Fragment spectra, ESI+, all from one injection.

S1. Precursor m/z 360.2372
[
151.1119; 1000 C10H15O+
109.1012; 970 C8H13+
133.1012; 951 C10H13+
125.0962; 938 C8H13O+
209.1537; 895 C13H21O2+
227.1280; 654 C12H19O4+
163.0755; 651 C10H11O2+
173.1173; 548 C9H17O3+
95.0856; 491 C7H11+
107.0855; 438 C8H11+
99.0804; 437 C6H11O+
127.1117; 432 C8H15O+
155.1068; 429 C9H15O2+
325.2007; 427 C18H29O5+ loss of H2O + NH3
215.1279; 378 C11H19O4+
105.0335; 372 C7H5O+
123.0805; 368
81.0700; 366 C6H9+
]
C18H34NO6+; most likely C18H30O6 as [M+NH4]+. No structure assigned. A better scan would help confirm this. Retention 3.7 min.

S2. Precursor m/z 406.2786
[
201.1485; 1000 C11H21O3+
245.1382; 389 C12H21O5+
227.1279; 319
189.1122; 292 C9H17O4+
125.0961; 289 C8H13O+
57.0703; 250 C4H9+
127.1117; 215 C8H15O+
371.2430; 214 C20H35O6+ loss of H2O + NH3
97.1012; 192 C7H13+
202.1518; 124
109.1013; 80 C8H13+
171.1016; 64 C9H15O3+
145.1223; 63 C8H17O2+
107.0855; 62 C8H11+
83.0856; 58 C6H11+
372.2461; 58
67.0546; 58 C5H7+
57.0340; 50 C3H5O+
]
Tentative composition C20H40NO7+. Retention 3.8 min.

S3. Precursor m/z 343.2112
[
57.0704; 1000 C4H9+
125.0961; 690 C8H13O+
97.1012; 663 C7H13+
127.1117; 593 C8H15O+
109.1012; 442 C8H13+
151.0754; 438 C9H11O2+
55.0547; 387 C4H7+
107.0855; 361 C8H11+
79.0544; 340 C6H7+
83.0856; 297 C6H11+
67.0546; 289 C5H7+
81.0700; 284 C6H9+
99.0804; 236 C6H11O+
163.0755; 233 C10H11O2+
95.0855; 219 C7H11+
227.1280; 210 C12H19O4+
71.0858; 198 C5H11+
105.0335; 198 C7H5O+
]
Tentative composition C18H31O6+. A better scan would help confirm this. Retention 3.8 min.

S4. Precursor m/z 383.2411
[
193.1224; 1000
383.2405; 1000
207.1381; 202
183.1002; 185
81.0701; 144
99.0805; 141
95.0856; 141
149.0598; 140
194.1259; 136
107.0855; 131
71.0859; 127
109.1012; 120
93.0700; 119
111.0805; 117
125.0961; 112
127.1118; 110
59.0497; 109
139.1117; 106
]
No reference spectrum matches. Formula candidates: C21H35O6+ 0.62. Under C21H35O6+: main product ions: 207.1381 C13H19O2+, 193.1224 C12H17O2+, 149.0598 C9H9O2+, 139.1117 C9H15O+, 127.1118 C8H15O+, 125.0961 C8H13O+, 111.0805 C7H11O+, 109.1012 C8H13+, 107.0855 C8H11+, 99.0805 C6H11O+, 95.0856 C7H11+, 93.0700 C7H9+, 81.0701 C6H9+, 71.0859 C5H11+, 59.0497 C3H7O+. Retention 3.7 min.

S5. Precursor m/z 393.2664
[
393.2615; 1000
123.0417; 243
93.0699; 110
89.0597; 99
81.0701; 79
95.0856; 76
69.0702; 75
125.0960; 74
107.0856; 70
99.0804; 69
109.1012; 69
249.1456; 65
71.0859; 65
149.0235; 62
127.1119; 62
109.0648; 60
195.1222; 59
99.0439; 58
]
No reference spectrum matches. Formula: undetermined. Small ions: 127.1119 C8H15O+, 109.1012 C8H13+, 107.0856 C8H11+, 95.0856 C7H11+, 93.0699 C7H9+, 89.0597 C4H9O2+, 81.0701 C6H9+, 71.0859 C5H11+, 69.0702 C5H9+. Possible markers: 89.0597 (polyethylene glycol unit). Retention 3.8 min.

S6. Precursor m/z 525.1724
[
525.1725; 1000 C26H30NaO10+ precursor
127.1118; 100 C8H15O+
125.0961; 79 C8H13O+
107.0856; 75 C8H11+
155.1067; 65 C9H15O2+
109.1012; 61 C8H13+
71.0495; 55 C4H7O+
95.0856; 52 C7H11+
193.1586; 44 C13H21O+
153.0913; 44 C9H13O2+
133.1013; 43 C10H13+
99.0442; 42 C5H7O2+
221.1534; 42 C14H21O2+
163.1119; 41 C11H15O+
121.1012; 41 C9H13+
147.1171; 40 C11H15+
143.1069; 40 C8H15O2+
165.1277; 40 C11H17O+
]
Tentative composition C26H30NaO10+. Another ion of the same compound would help confirm this. Retention 3.9 min.

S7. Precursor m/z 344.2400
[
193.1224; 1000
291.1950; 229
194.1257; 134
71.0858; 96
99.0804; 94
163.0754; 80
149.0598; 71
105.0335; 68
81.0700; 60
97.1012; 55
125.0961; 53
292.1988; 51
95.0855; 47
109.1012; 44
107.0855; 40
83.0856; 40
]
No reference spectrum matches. Formula: undetermined. Small ions: 97.1012 C7H13+, 81.0700 C6H9+, 71.0858 C5H11+. Retention 3.9 min.

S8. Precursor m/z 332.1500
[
149.0595; 1000 C9H9O2+
105.0334; 141 C7H5O+
150.0629; 101
]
Tentatively Diethylene glycol dibenzoate, O=C(OCCOCCOC(=O)c1ccccc1)c1ccccc1 (C18H18O5, [M+NH4]+). Retention 3.8 min.
Possible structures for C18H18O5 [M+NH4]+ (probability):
  Diethylene glycol dibenzoate, O=C(OCCOCCOC(=O)c1ccccc1)c1ccccc1, p=0.70
  not listed, p=0.30

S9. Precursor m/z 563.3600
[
563.3585; 1000 C32H51O8+ precursor
125.0961; 441 C8H13O+
447.2757; 288 C26H39O6+
227.1282; 225 C12H19O4+
95.0856; 214 C7H11+
149.0596; 212 C9H9O2+
81.0701; 187 C6H9+
107.0856; 186 C8H11+
109.1014; 151 C8H13+
97.1010; 149 C7H13+
145.1012; 148 C11H13+
189.1133; 143 C9H17O4+
119.0855; 142 C9H11+
121.1011; 141 C9H13+
93.0701; 140 C7H9+
105.0699; 132 C8H9+
245.1373; 128 C12H21O5+
111.0808; 125 C7H11O+
]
Tentative composition C32H51O8+. Another ion of the same compound would help confirm this. Retention 3.8 min.

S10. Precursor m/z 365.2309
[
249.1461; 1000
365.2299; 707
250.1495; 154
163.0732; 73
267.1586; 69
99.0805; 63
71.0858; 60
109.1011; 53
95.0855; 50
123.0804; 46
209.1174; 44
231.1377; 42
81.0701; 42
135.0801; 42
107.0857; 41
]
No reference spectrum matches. Formula: undetermined. Small ions: 109.1011 C8H13+, 95.0855 C7H11+, 71.0858 C5H11+. Retention 3.9 min.

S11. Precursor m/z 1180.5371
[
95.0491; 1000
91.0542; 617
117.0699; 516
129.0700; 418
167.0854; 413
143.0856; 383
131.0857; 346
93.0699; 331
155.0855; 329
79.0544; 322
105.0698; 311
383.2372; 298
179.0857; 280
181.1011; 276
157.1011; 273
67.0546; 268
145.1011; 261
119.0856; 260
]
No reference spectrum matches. Formula: undetermined. Small ions: 157.1011 C12H13+, 155.0855 C12H11+, 145.1011 C11H13+, 143.0856 C11H11+, 131.0857 C10H11+, 129.0700 C10H9+, 119.0856 C9H11+, 117.0699 C9H9+, 105.0698 C8H9+, 93.0699 C7H9+, 91.0542 C7H7+, 79.0544 C6H7+, 67.0546 C5H7+. Possible markers: 91.0542 (benzyl or tropylium). Retention 3.9 min.

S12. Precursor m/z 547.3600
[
547.3644; 1000 C32H51O7+ precursor
125.0961; 192 C8H13O+
95.0855; 145 C7H11+
81.0700; 130 C6H9+
107.0854; 123 C8H11+
227.1285; 122 C12H19O4+
109.1013; 100 C8H13+
59.0496; 88 C3H7O+
83.0855; 85 C6H11+
123.0803; 84
97.1012; 82 C7H13+
99.0807; 81 C6H11O+
93.0701; 81 C7H9+
189.1128; 77 C9H17O4+
133.1017; 75 C10H13+
121.1015; 73 C9H13+
119.0859; 70 C9H11+
143.1073; 68 C8H15O2+
]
Tentative composition C32H51O7+. Another ion of the same compound would help confirm this. Retention 3.9 min.

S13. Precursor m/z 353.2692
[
261.2212; 1000 C18H29O+ loss of C3H8O3
95.0855; 786 C7H11+
81.0700; 745 C6H9+
107.0856; 546 C8H11+
93.0699; 532 C7H9+
121.1012; 494 C9H13+
243.2108; 459 C18H27+
135.1168; 447 C10H15+
67.0546; 429 C5H7+
109.1013; 399 C8H13+
149.1325; 367 C11H17+
163.1481; 299 C12H19+
79.0544; 283 C6H7+
145.1012; 263 C11H13+
173.1323; 237 C13H17+
159.1169; 233 C12H15+
99.0805; 224 C6H11O+
131.0855; 222 C10H11+
]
A weak lead: MG 18:3, C21H36O4, [M+H]+. Retention 3.8 min.

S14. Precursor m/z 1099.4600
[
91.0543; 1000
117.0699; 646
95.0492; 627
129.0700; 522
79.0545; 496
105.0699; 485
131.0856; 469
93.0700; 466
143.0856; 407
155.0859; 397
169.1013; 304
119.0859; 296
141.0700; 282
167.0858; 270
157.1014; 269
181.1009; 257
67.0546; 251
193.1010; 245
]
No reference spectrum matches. Formula: undetermined. Small ions: 169.1013 C13H13+, 157.1014 C12H13+, 155.0859 C12H11+, 143.0856 C11H11+, 141.0700 C11H9+, 131.0856 C10H11+, 129.0700 C10H9+, 119.0859 C9H11+, 117.0699 C9H9+, 105.0699 C8H9+, 95.0492 C6H7O+, 93.0700 C7H9+, 91.0543 C7H7+, 79.0545 C6H7+, 67.0546 C5H7+. Possible markers: 91.0543 (benzyl or tropylium). Retention 3.8 min.

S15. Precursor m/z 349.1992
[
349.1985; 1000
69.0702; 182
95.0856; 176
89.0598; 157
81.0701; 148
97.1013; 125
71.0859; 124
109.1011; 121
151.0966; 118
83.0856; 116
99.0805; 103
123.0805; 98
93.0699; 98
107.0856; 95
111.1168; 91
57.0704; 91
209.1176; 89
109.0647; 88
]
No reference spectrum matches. Formula candidates: C20H29O5+ 0.82. Under C20H29O5+: main product ions: 209.1176 C12H17O3+, 151.0966 C6H15O4+, 111.1168 C8H15+, 109.1011 C8H13+, 109.0647 C7H9O+, 107.0856 C8H11+, 99.0805 C6H11O+, 97.1013 C7H13+, 95.0856 C7H11+, 93.0699 C7H9+, 83.0856 C6H11+, 81.0701 C6H9+, 71.0859 C5H11+, 69.0702 C5H9+, 57.0704 C4H9+. Retention 3.9 min.

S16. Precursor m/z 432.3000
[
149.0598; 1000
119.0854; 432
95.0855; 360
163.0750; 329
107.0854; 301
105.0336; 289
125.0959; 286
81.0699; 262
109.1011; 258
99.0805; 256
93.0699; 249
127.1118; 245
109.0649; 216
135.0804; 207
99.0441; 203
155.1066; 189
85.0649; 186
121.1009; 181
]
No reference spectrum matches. Formula: undetermined. Small ions: 121.1009 C9H13+, 119.0854 C9H11+, 109.1011 C8H13+, 109.0649 C7H9O+, 107.0854 C8H11+, 99.0805 C6H11O+, 95.0855 C7H11+, 93.0699 C7H9+, 85.0649 C5H9O+, 81.0699 C6H9+. Retention 3.8 min.

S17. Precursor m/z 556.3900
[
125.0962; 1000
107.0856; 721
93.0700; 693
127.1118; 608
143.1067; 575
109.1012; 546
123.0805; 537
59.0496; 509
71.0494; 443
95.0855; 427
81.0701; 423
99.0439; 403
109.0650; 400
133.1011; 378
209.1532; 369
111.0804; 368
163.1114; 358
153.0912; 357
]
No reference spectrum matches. Formula candidates: C36H50N3O2+ 0.14. Small ions: 133.1011 C10H13+, 127.1118 C8H15O+, 125.0962 C8H13O+, 109.1012 C8H13+, 109.0650 C7H9O+, 107.0856 C8H11+, 95.0855 C7H11+, 93.0700 C7H9+, 81.0701 C6H9+, 71.0494 C4H7O+, 59.0496 C3H7O+. Retention 3.9 min.

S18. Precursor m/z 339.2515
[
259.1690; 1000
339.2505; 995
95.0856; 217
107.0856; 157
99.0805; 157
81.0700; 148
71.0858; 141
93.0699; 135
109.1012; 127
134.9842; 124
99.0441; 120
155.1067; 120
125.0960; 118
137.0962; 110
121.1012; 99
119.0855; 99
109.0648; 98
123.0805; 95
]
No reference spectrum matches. Formula candidates: C20H35O4+ 0.37. Small ions: 137.0962 C9H13O+, 121.1012 C9H13+, 119.0855 C9H11+, 109.1012 C8H13+, 107.0856 C8H11+, 99.0441 C5H7O2+, 95.0856 C7H11+, 93.0699 C7H9+, 81.0700 C6H9+, 71.0858 C5H11+. Retention 3.7 min.

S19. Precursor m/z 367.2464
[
367.2458; 1000 C21H35O5+ precursor
267.1579; 181 C15H23O4+
211.0941; 173
109.1013; 164 C8H13+
125.0961; 148 C8H13O+
123.0806; 141
99.0805; 130 C6H11O+
135.0806; 130 C9H11O+
81.0700; 129 C6H9+
93.0700; 118 C7H9+
99.0441; 118 C5H7O2+
71.0858; 116 C5H11+
127.1117; 115 C8H15O+
95.0856; 115 C7H11+
209.1172; 114 C12H17O3+
107.0853; 113 C8H11+
119.0854; 94 C9H11+
133.1011; 90 C10H13+
]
Tentative composition C21H35O5+. Retention 3.9 min.

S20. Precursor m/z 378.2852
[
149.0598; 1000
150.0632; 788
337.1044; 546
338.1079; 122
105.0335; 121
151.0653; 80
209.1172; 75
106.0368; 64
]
The ion is C19H40NO6+. A better scan would help confirm this. Much of the strong signal is not assigned to this ion. Retention 3.8 min.

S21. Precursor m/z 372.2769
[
93.0699; 1000 C7H9+
111.0805; 263 C7H11O+
91.0542; 170 C7H7+
125.0961; 97 C8H13O+
57.0703; 80 C4H9+
83.0857; 69 C6H11+
95.0491; 68 C6H7O+
94.0732; 66
97.1012; 63 C7H13+
55.0183; 59 C3H3O+
81.0700; 54 C6H9+
55.0547; 51 C4H7+
107.0855; 51 C8H11+
109.1012; 50 C8H13+
127.1119; 47 C8H15O+
95.0855; 47 C7H11+
]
C20H38NO5+; most likely C20H34O5 as [M+NH4]+. No structure assigned. Retention 3.9 min.

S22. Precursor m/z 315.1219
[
149.0596; 1000 C9H9O2+
105.0334; 233 C7H5O+ benzoyl
150.0629; 102
]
Likely Diethylene glycol dibenzoate, O=C(OCCOCCOC(=O)c1ccccc1)c1ccccc1 (C18H18O5, [M+H]+). Retention 3.8 min.
Possible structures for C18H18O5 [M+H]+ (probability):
  Diethylene glycol dibenzoate, O=C(OCCOCCOC(=O)c1ccccc1)c1ccccc1, p=0.84
  not listed, p=0.16

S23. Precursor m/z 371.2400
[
57.0703; 1000 C4H9+
125.0961; 783 C8H13O+
97.1012; 658 C7H13+
189.1122; 482 C9H17O4+
127.1117; 430 C8H15O+
371.2434; 352 C20H35O6+ precursor
227.1279; 267 C12H19O4+
83.0856; 228 C6H11+
93.0699; 207 C7H9+
109.1012; 204 C8H13+
107.0855; 188 C8H11+
55.0547; 175 C4H7+
67.0546; 166 C5H7+
81.0700; 107 C6H9+
171.1017; 93 C9H15O3+
111.0805; 86 C7H11O+
58.0656; 82
79.0544; 73 C6H7+
]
Tentative composition C20H35O6+. Retention 3.8 min.

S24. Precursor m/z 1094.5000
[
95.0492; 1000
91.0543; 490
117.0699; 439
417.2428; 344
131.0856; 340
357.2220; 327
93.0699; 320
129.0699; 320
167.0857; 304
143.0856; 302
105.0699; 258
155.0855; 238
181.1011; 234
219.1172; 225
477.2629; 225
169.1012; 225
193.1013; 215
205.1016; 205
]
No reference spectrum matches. Formula: undetermined. Small ions: 169.1012 C13H13+, 155.0855 C12H11+, 143.0856 C11H11+, 131.0856 C10H11+, 129.0699 C10H9+, 117.0699 C9H9+, 105.0699 C8H9+, 93.0699 C7H9+, 91.0543 C7H7+. Possible markers: 91.0543 (benzyl or tropylium). Retention 3.8 min.

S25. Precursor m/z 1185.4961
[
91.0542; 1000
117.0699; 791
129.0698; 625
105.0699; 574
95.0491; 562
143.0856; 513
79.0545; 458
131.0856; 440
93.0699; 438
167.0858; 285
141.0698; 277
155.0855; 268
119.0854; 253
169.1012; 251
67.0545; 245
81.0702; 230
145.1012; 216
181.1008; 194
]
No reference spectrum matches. Formula: undetermined. Small ions: 169.1012 C13H13+, 155.0855 C12H11+, 145.1012 C11H13+, 143.0856 C11H11+, 141.0698 C11H9+, 131.0856 C10H11+, 129.0698 C10H9+, 119.0854 C9H11+, 117.0699 C9H9+, 105.0699 C8H9+, 93.0699 C7H9+, 91.0542 C7H7+, 81.0702 C6H9+, 79.0545 C6H7+, 67.0545 C5H7+. Possible markers: 91.0542 (benzyl or tropylium). Retention 3.9 min.

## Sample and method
Sample origin: Homo sapiens
Acquired on: Q Exactive
Study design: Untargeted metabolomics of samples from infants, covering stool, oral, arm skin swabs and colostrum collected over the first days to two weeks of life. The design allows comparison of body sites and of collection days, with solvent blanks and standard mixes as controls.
Time: day 1
Material: oral cavity swab
Method: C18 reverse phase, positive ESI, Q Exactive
Extract: ethanol-water (9:1)
